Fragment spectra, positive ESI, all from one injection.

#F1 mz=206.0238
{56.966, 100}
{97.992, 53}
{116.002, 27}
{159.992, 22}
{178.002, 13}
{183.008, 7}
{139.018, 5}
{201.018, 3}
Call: Reads as calcium adduct ion (CaC7H8N3O2+). RT = 254 s

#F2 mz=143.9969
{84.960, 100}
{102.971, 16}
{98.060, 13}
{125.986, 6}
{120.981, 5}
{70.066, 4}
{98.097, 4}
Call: Likely inorganic or metal-containing ion. This scan alone may not settle the call. RT = 254 s

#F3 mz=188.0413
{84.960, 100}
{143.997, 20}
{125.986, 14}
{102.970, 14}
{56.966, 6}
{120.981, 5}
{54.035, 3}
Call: Likely inorganic or metal-containing ion. RT = 256 s

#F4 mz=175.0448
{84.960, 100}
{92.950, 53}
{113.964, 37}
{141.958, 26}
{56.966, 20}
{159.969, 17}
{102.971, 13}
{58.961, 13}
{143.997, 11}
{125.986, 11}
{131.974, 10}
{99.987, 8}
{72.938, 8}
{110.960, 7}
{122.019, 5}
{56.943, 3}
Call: Likely inorganic or metal-containing ion. RT = 257 s

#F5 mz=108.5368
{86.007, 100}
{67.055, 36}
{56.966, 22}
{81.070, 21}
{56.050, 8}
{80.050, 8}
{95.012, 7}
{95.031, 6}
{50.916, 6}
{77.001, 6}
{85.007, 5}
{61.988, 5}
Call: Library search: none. No confident formula. RT = 258 s

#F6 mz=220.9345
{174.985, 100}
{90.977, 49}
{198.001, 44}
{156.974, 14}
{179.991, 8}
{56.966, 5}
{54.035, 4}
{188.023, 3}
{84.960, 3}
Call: Likely inorganic or metal-containing ion. RT = 258 s

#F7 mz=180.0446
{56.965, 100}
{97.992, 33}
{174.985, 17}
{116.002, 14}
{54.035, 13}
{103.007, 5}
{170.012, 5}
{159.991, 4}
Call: Reads as calcium adduct ion (CaC6H10N3O+). RT = 258 s

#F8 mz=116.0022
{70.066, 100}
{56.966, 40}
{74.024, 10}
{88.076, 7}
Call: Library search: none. No confident formula. RT = 259 s

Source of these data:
Instrument: Q Exactive Plus
State: MO
Method: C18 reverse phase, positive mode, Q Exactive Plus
Setting: city: Blue Springs
Material: backyard soil
Extract: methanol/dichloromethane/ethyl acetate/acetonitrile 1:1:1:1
Data set: Universtiy of Oklahoma USA soils 2019
